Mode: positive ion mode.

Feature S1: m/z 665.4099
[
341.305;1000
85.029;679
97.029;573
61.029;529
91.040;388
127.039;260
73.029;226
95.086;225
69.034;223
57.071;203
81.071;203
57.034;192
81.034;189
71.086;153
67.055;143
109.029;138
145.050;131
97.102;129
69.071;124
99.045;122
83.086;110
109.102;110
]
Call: Tentative composition C33H61O13+. Energy setting: 27.5.
Peaks:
  m/z 341.305 C21H41O3+
  m/z 145.050 C6H9O4+
  m/z 127.039 C6H7O3+
  m/z 109.102 C8H13+
  m/z 109.029 C6H5O2+
  m/z 99.045 C5H7O2+
  m/z 97.102 C7H13+
  m/z 97.029 C5H5O2+
  m/z 95.086 C7H11+
  m/z 91.040 C3H7O3+
  m/z 85.029 C4H5O2+
  m/z 83.086 C6H11+
  m/z 81.071 C6H9+
  m/z 81.034 C5H5O+
  m/z 73.029 C3H5O2+
  m/z 71.086 C5H11+
  m/z 69.071 C5H9+
  m/z 69.034 C4H5O+
  m/z 67.055 C5H7+
  m/z 61.029 C2H5O2+
  m/z 57.071 C4H9+
  m/z 57.034 C3H5O+

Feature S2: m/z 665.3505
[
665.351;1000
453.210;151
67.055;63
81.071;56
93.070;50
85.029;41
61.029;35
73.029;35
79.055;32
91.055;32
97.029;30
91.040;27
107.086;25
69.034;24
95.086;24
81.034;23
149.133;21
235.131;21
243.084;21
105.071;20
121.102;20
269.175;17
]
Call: Ion C33H54NaO12+, likely [M+Na]+ of C33H54O12; structure open. Energy setting: 27.5.
Peaks:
  m/z 665.351 C33H54NaO12+ (precursor)
  m/z 453.210 C21H34NaO9+
  m/z 269.175 C15H25O4+
  m/z 243.084 C9H16NaO6+
  m/z 235.131 C12H20NaO3+
  m/z 149.133 C11H17+
  m/z 121.102 C9H13+
  m/z 107.086 C8H11+
  m/z 105.071 C8H9+
  m/z 97.029 C5H5O2+
  m/z 95.086 C7H11+
  m/z 93.070 C7H9+
  m/z 91.055 C7H7+
  m/z 91.040 C3H7O3+
  m/z 85.029 C4H5O2+
  m/z 81.071 C6H9+
  m/z 81.034 C5H5O+
  m/z 79.055 C6H7+
  m/z 73.029 C3H5O2+
  m/z 69.034 C4H5O+
  m/z 67.055 C5H7+
  m/z 61.029 C2H5O2+

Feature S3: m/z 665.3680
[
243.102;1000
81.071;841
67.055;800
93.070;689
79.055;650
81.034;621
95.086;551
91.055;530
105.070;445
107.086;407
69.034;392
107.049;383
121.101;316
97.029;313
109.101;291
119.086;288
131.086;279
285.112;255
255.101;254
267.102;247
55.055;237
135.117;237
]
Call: By mass alone: 135.117 C10H15+, 131.086 C10H11+, 121.101 C9H13+, 119.086 C9H11+, 109.101 C8H13+, 107.086 C8H11+, 107.049 C7H7O+, 105.070 C8H9+, 97.029 C5H5O2+, 95.086 C7H11+, 93.070 C7H9+, 91.055 C7H7+. Commonly read as 91.055 (benzyl or tropylium), though other structures fit. Energy setting: 27.5.

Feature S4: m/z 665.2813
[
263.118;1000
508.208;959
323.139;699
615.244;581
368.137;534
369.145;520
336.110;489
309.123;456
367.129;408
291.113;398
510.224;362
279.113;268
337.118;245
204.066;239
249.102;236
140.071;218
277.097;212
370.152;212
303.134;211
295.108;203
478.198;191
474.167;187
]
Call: Ion C34H41N4O10+, likely [M+H]+ of C34H40N4O10; structure open. Energy setting: 27.5.
Peaks:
  m/z 615.244 C33H35N4O8+ (loss of CH6O2)
  m/z 510.224 C27H32N3O7+ (loss of C7H9NO3)
  m/z 508.208 C27H30N3O7+ (loss of C7H11NO3)
  m/z 478.198 C26H28N3O6+ (loss of C8H13NO4)
  m/z 474.167 C26H24N3O6+ (loss of C8H17NO4)
  m/z 370.152 C20H22N2O5+•
  m/z 369.145 C20H21N2O5+
  m/z 368.137 C20H20N2O5+•
  m/z 367.129 C20H19N2O5+
  m/z 337.118 C19H17N2O4+
  m/z 336.110 C19H16N2O4+•
  m/z 323.139 C19H19N2O3+
  m/z 309.123 C18H17N2O3+
  m/z 303.134 C16H19N2O4+
  m/z 295.108 C17H15N2O3+
  m/z 291.113 C18H15N2O2+
  m/z 279.113 C17H15N2O2+
  m/z 277.097 C17H13N2O2+
  m/z 263.118 C17H15N2O+
  m/z 249.102 C16H13N2O+
  m/z 204.066 C11H10NO3+
  m/z 140.071 C7H10NO2+

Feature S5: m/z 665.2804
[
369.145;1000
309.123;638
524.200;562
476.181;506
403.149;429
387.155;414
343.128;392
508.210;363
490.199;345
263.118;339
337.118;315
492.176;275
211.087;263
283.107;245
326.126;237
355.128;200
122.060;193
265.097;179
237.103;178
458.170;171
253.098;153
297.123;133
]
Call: By mass alone: 122.060 C7H8NO+. Energy setting: 27.5.

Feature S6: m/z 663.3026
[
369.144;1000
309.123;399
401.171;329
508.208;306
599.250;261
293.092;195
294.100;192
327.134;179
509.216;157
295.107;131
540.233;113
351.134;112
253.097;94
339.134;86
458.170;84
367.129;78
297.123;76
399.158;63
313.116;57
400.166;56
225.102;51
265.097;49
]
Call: Candidate ion formulas, none certain: C35H43N4O9+ 0.09. Energy setting: 27.5.

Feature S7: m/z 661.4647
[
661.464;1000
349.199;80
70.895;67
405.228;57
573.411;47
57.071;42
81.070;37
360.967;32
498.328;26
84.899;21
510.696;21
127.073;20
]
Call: Tentative composition C37H66NaO8+. Energy setting: 27.5.
Peaks:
  m/z 661.464 C37H66NaO8+ (precursor)
  m/z 573.411 C33H58NaO6+ (loss of C4H8O2)
  m/z 349.199 C18H30NaO5+
  m/z 127.073 C5H12NaO2+
  m/z 81.070 C6H9+
  m/z 57.071 C4H9+

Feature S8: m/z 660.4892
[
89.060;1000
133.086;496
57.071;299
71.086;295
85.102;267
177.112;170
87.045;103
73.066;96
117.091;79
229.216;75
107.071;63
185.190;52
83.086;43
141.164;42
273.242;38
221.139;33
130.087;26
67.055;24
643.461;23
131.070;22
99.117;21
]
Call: Tentatively CCCCCCCCCCOCCOCCOCCOCCOCCOCCOCCOCCOCCOCCOCCO or a related isomer (C32H66O12, [M+NH4]+). Energy setting: 27.5.
Ranked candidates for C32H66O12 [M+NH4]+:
  0.61 CCCCCCCCCCOCCOCCOCCOCCOCCOCCOCCOCCOCCOCCOCCO
  0.39 none of these
Peaks:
  m/z 229.216 C14H29O2+
  m/z 185.190 C12H25O+
  m/z 177.112 C8H17O4+
  m/z 141.164 C10H21+
  m/z 133.086 C6H13O3+
  m/z 117.091 C6H13O2+
  m/z 107.071 C4H11O3+
  m/z 89.060 C4H9O2+
  m/z 87.045 C4H7O2+
  m/z 85.102 C6H13+
  m/z 83.086 C6H11+
  m/z 73.066 C4H9O+
  m/z 71.086 C5H11+
  m/z 57.071 C4H9+

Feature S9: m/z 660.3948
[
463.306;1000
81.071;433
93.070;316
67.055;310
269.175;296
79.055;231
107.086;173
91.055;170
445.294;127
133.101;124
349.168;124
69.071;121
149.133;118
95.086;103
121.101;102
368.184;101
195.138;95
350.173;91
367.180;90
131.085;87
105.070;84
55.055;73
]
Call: Ion C33H58NO12+, likely [M+NH4]+ of C33H54O12; structure open. Energy setting: 27.5.
Peaks:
  m/z 463.306 C27H43O6+ (loss of C6H15NO6)
  m/z 368.184 C19H28O7+•
  m/z 349.168 C22H23NO3+•
  m/z 269.175 C15H25O4+
  m/z 195.138 C12H19O2+
  m/z 149.133 C11H17+
  m/z 133.101 C10H13+
  m/z 131.085 C10H11+
  m/z 121.101 C9H13+
  m/z 107.086 C8H11+
  m/z 105.070 C8H9+
  m/z 95.086 C7H11+
  m/z 93.070 C7H9+
  m/z 91.055 C7H7+
  m/z 81.071 C6H9+
  m/z 79.055 C6H7+
  m/z 69.071 C5H9+
  m/z 67.055 C5H7+
  m/z 55.055 C4H7+

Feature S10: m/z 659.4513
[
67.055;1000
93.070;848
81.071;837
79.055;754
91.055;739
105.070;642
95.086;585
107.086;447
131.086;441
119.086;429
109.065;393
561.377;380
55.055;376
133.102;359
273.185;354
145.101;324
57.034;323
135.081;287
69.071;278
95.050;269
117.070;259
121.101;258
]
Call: Tentative composition C39H63O8+. Energy setting: 27.5.
Peaks:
  m/z 561.377 C33H53O7+ (loss of C6H10O)
  m/z 273.185 C18H25O2+
  m/z 145.101 C11H13+
  m/z 135.081 C9H11O+
  m/z 133.102 C10H13+
  m/z 131.086 C10H11+
  m/z 121.101 C9H13+
  m/z 119.086 C9H11+
  m/z 117.070 C9H9+
  m/z 109.065 C7H9O+
  m/z 107.086 C8H11+
  m/z 105.070 C8H9+
  m/z 95.086 C7H11+
  m/z 95.050 C6H7O+
  m/z 93.070 C7H9+
  m/z 91.055 C7H7+
  m/z 81.071 C6H9+
  m/z 79.055 C6H7+
  m/z 69.071 C5H9+
  m/z 67.055 C5H7+
  m/z 57.034 C3H5O+
  m/z 55.055 C4H7+

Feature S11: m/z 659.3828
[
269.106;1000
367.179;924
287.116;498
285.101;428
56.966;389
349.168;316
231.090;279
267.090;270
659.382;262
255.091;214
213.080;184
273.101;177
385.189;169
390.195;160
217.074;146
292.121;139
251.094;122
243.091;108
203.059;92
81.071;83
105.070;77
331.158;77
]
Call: By mass alone: 105.070 C8H9+. Energy setting: 27.5.

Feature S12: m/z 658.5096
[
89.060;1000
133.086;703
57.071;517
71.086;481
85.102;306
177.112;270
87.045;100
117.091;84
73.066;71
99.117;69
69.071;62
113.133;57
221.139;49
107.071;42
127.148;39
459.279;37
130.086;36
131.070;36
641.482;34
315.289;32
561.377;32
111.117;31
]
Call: Tentatively C13-Alcohol-10-ethoxylate, CCCCCCCCCCCCCOCCOCCOCCOCCOCCOCCOCCOCCOCCOCCO or a related isomer (C33H68O11, [M+NH4]+). Energy setting: 27.5.
Ranked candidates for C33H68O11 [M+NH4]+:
  0.38 C13-Alcohol-10-ethoxylate, CCCCCCCCCCCCCOCCOCCOCCOCCOCCOCCOCCOCCOCCOCCO
  0.04 CC(C)CCCCCCCCCCOCCOCCOCCOCCOCCOCCOCCOCCOCCOCCO
  0.58 none of these
Peaks:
  m/z 221.139 C10H21O5+
  m/z 177.112 C8H17O4+
  m/z 133.086 C6H13O3+
  m/z 117.091 C6H13O2+
  m/z 113.133 C8H17+
  m/z 107.071 C4H11O3+
  m/z 99.117 C7H15+
  m/z 89.060 C4H9O2+
  m/z 87.045 C4H7O2+
  m/z 85.102 C6H13+
  m/z 73.066 C4H9O+
  m/z 71.086 C5H11+
  m/z 69.071 C5H9+
  m/z 57.071 C4H9+

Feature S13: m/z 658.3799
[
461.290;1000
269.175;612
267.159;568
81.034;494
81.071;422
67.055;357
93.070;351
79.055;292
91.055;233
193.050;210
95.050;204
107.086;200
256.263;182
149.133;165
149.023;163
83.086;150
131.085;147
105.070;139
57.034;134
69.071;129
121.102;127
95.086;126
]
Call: Tentatively the lipid MGDG 24:5;O2 (C33H52O12, [M+NH4]+). Energy setting: 27.5.
Peaks:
  m/z 461.290 C27H41O6+ (loss of C6H15NO6)
  m/z 269.175 C15H25O4+
  m/z 267.159 C15H23O4+
  m/z 256.263 C16H34NO+
  m/z 193.050 C10H9O4+
  m/z 149.133 C11H17+
  m/z 149.023 C8H5O3+
  m/z 131.085 C10H11+
  m/z 121.102 C9H13+
  m/z 107.086 C8H11+
  m/z 105.070 C8H9+
  m/z 95.086 C7H11+
  m/z 95.050 C6H7O+
  m/z 93.070 C7H9+
  m/z 91.055 C7H7+
  m/z 83.086 C6H11+
  m/z 81.071 C6H9+
  m/z 81.034 C5H5O+
  m/z 79.055 C6H7+
  m/z 69.071 C5H9+
  m/z 67.055 C5H7+
  m/z 57.034 C3H5O+

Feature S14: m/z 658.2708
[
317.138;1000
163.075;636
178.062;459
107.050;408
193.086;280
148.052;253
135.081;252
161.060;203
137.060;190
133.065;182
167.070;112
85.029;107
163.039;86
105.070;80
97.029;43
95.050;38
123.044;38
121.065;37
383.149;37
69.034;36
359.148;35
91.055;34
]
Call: Tentative composition C30H44NO15+. Energy setting: 27.5.
Peaks:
  m/z 317.138 C18H21O5+
  m/z 193.086 C11H13O3+
  m/z 178.062 C10H10O3+•
  m/z 167.070 C9H11O3+
  m/z 163.075 C10H11O2+
  m/z 163.039 C9H7O3+
  m/z 161.060 C10H9O2+
  m/z 148.052 C9H8O2+•
  m/z 137.060 C8H9O2+
  m/z 135.081 C9H11O+
  m/z 133.065 C9H9O+
  m/z 107.050 C7H7O+
  m/z 105.070 C8H9+
  m/z 97.029 C5H5O2+
  m/z 85.029 C4H5O2+

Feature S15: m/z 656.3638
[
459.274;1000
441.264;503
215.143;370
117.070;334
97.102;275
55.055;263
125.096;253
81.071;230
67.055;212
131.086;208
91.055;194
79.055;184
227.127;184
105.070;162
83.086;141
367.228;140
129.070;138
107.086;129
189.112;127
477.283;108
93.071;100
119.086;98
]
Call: Ion C33H54NO12+, likely [M+NH4]+ of C33H50O12; structure open. Energy setting: 27.5.
Peaks:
  m/z 459.274 C27H39O6+ (loss of C6H15NO6)
  m/z 227.127 C12H19O4+
  m/z 215.143 C15H19O+
  m/z 189.112 C9H17O4+
  m/z 131.086 C10H11+
  m/z 129.070 C10H9+
  m/z 125.096 C8H13O+
  m/z 119.086 C9H11+
  m/z 117.070 C9H9+
  m/z 107.086 C8H11+
  m/z 105.070 C8H9+
  m/z 97.102 C7H13+
  m/z 93.071 C7H9+
  m/z 91.055 C7H7+
  m/z 83.086 C6H11+
  m/z 81.071 C6H9+
  m/z 79.055 C6H7+
  m/z 67.055 C5H7+
  m/z 55.055 C4H7+

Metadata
Source given for the study: Indigofera bungeana
Instrument: Q Exactive
Title: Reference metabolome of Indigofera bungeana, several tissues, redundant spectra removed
